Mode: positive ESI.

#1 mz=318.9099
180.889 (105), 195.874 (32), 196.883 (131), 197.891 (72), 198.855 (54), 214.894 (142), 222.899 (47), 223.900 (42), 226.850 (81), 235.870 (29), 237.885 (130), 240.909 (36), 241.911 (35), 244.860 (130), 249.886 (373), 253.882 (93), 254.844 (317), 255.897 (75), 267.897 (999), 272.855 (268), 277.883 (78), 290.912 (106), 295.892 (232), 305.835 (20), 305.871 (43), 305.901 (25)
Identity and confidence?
Likely inorganic or metal-containing ion. (p = 0.80). Retention time: 0.3 min.

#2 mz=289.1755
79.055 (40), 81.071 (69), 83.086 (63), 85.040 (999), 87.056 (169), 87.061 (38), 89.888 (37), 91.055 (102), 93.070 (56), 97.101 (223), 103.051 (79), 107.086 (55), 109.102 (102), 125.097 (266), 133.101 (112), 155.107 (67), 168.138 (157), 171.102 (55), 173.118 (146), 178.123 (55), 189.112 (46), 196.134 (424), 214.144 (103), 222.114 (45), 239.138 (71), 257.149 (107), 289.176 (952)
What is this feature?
Candidate ion formulas, none certain: C13H25N2O5+ (score 0.64, explains 96%). Top candidate: [M+H]+ of C13H24N2O5. Under C13H25N2O5+: main product ions: 257.149 C12H21N2O4+, 222.114 C12H16NO3+, 214.144 C11H20NO3+, 196.134 C11H18NO2+, 189.112 C9H17O4+, 178.123 C11H16NO+, 173.118 C9H17O3+, 171.102 C9H15O3+, 168.138 C10H18NO+, 155.107 C9H15O2+, 133.101 C10H13+, 125.097 C8H13O+, 109.102 C8H13+, 107.086 C8H11+, 103.051 C3H7N2O2+, 97.101 C7H13+, 93.070 C7H9+, 91.055 C7H7+, 87.056 C3H7N2O+, 85.040 C3H5N2O+, 83.086 C6H11+, 81.071 C6H9+. Losses from the precursor: CH4O to 257.149, C2H5NO2 to 214.144. Retention time: 4.5 min.

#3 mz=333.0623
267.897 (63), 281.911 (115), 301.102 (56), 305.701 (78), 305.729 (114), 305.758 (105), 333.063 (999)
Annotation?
The ion is C12H14N4NaO4S+. This ion alone may not settle the call. Retention time: 6.1 min.

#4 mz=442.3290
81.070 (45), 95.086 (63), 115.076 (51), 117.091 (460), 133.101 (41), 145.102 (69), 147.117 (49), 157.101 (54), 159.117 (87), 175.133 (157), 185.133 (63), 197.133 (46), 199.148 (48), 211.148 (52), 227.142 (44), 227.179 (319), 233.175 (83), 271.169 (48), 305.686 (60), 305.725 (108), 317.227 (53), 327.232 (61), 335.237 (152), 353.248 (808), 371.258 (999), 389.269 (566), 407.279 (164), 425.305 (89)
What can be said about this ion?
Candidate ion formulas, none certain: C21H49NO6P+ (score 0.72, explains 86%); C23H44N3O5+ (score 0.12, explains 82%). Under C21H49NO6P+: main product ions: 425.305 C21H46O6P+, 371.258 C17H40O6P+, 353.248 C17H38O5P+, 327.232 C15H36O5P+, 227.179 C17H23+, 211.148 C16H19+, 197.133 C15H17+, 185.133 C14H17+, 175.133 C9H19O3+, 159.117 C12H15+, 157.101 C12H13+, 147.117 C11H15+, 145.102 C11H13+, 133.101 C10H13+, 117.091 C6H13O2+, 115.076 C6H11O2+, 95.086 C7H11+, 81.070 C6H9+. Retention time: 6.4 min.

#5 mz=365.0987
93.991 (13), 112.022 (12), 120.044 (11), 182.063 (44, C9H12NOS+), 190.032 (78, C10H8NOS+), 200.074 (314, C9H14NO2S+), 212.074 (553, C10H14NO2S+), 246.062 (97, C10H16NO2S2+), 263.901 (21), 281.913 (52), 305.728 (31), 305.766 (28), 322.914 (53), 365.099 (999, C17H21N2O3S2+ (precursor))
Annotation?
Best ion formula, uncertain: C17H21N2O3S2+. (p = 0.80). Retention time: 7.3 min.

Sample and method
Species: Mus musculus
Instrument: Q Exactive
Run details: extract: methanol-water (4:1); method: C18 reverse phase, positive ESI, Q Exactive; material: feces; health: healthy
Project: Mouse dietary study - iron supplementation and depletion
Tags: Dietary study, iron, metals
MassIVE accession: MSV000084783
